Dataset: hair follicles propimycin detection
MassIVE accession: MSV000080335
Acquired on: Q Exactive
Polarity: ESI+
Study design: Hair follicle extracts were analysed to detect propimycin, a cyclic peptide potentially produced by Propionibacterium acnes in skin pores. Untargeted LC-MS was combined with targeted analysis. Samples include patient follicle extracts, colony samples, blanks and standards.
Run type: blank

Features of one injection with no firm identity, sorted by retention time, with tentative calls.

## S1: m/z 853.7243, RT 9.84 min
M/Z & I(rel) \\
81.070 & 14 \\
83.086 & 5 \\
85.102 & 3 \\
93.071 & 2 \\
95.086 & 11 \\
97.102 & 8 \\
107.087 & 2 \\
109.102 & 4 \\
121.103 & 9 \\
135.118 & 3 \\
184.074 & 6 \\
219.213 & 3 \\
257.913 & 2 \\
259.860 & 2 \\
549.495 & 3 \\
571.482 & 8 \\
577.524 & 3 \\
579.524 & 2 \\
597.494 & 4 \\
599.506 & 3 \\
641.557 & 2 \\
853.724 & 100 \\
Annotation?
Fragments with one fitting formula: 135.118 C10H15+, 121.103 C9H13+, 109.102 C8H13+, 97.102 C7H13+, 95.086 C7H11+, 93.071 C7H9+, 85.102 C6H13+, 83.086 C6H11+.

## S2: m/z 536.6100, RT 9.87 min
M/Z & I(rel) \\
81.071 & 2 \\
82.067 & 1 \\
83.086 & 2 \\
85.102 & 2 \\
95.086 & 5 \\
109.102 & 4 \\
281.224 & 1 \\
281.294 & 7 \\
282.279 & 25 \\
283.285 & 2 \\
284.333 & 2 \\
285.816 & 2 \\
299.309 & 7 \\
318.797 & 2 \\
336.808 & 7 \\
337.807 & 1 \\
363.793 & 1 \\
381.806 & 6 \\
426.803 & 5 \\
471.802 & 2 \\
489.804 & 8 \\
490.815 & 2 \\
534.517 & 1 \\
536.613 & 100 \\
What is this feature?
Fragments with one fitting formula: 109.102 C8H13+, 95.086 C7H11+, 85.102 C6H13+, 83.086 C6H11+, 81.071 C6H9+.

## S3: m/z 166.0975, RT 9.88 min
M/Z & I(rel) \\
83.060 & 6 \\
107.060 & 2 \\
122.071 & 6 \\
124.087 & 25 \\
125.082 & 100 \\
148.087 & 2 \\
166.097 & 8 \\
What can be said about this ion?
Neutral losses: C2H2O to 124.087. Ranked ion formulas (unconfirmed): C8H12N3O+, score 0.75. The first would be C8H11N3O as [M+H]+.
